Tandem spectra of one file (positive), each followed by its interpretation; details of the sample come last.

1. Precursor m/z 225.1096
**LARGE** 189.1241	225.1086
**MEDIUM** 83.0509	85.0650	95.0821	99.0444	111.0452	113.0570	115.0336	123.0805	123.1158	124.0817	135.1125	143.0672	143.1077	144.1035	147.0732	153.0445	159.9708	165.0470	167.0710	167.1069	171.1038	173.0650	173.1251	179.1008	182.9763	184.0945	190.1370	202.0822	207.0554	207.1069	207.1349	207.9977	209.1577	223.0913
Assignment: Fragments with one fitting formula: 143.1077 C8H15O2+, 135.1125 C5H15N2O2+, 99.0444 C5H7O2+. Retention 132 s.

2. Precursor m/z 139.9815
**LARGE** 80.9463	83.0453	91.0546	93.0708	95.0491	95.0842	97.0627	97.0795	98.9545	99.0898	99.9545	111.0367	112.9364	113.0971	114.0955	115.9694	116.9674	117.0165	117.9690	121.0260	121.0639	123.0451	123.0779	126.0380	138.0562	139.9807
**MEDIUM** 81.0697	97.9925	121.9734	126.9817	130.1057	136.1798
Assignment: No annotation. Retention 130 s.

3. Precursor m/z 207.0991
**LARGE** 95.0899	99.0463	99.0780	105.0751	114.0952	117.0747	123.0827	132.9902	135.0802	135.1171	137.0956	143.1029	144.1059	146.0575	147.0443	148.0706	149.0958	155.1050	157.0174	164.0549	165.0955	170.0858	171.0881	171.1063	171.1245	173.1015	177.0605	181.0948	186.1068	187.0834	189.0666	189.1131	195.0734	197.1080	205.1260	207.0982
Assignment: Best ion formula, uncertain: C10H16NaO3+. This scan alone may not settle the call. Much of the strong signal is not assigned to this ion. Retention 135 s.

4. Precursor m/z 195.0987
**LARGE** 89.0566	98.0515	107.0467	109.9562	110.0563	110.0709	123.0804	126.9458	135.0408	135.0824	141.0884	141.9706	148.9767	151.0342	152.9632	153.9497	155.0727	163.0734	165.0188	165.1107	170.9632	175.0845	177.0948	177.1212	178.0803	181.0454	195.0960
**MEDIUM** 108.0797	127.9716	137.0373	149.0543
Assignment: Possibly a dimer of the ion at 98.0515. Neutral losses: CH4O to 163.0734. Fragments with one fitting formula: 110.0709 C5H8N3+. Often a marker: 110.0709 (histidine immonium); isomers are possible. Retention 130 s.

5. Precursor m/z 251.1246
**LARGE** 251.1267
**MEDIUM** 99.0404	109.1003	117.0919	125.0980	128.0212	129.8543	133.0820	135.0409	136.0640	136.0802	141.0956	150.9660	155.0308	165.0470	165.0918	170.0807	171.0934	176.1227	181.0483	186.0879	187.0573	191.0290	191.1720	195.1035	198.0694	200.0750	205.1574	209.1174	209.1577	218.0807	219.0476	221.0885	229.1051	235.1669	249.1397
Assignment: Best ion formula, uncertain: C12H20NaO4+. This scan alone may not settle the call. Much of the strong signal is not assigned to this ion. Retention 131 s.

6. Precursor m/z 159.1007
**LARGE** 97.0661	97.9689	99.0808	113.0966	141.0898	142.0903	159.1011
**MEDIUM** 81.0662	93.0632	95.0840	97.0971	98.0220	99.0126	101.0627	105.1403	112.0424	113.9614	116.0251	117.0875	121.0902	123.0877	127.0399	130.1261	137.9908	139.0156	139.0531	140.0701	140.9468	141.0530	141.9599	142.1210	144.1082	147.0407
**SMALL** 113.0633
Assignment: Composition C8H15O3+; not identified further. This scan alone may not settle the call. Much of the strong signal is not assigned to this ion. Retention 136 s.

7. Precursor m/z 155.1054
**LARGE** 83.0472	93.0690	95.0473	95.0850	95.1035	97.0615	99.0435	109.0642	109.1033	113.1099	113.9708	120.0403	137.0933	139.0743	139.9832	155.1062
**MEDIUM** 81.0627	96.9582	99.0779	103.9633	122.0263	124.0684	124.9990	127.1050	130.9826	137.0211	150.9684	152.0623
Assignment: Neutral losses: C2H6O to 109.0642, C4H8 to 99.0435, C2H4O2 to 95.0850. Fragments with one fitting formula: 95.0850 C7H11+. Retention 125 s.

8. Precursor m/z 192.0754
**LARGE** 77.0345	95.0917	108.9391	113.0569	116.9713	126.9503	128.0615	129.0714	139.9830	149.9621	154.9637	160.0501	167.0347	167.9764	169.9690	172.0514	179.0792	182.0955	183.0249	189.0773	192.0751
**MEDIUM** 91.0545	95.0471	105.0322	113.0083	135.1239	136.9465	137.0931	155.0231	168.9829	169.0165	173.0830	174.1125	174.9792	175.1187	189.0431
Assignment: Neutral losses: CH4O to 160.0501. Fragments with one fitting formula: 91.0545 C7H7+. Often a marker: 91.0545 (benzyl or tropylium); isomers are possible. Retention 123 s.

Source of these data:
Listed for the study as a whole: Homo sapiens, environmental samples
MS platform: maXis
Study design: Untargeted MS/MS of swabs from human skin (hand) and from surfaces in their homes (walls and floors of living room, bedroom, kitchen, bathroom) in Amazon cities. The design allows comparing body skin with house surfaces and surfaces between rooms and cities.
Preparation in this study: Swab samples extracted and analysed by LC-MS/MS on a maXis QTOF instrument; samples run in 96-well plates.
Material: house wall surface
Data set: Amazon skin and environmental samples
Accession: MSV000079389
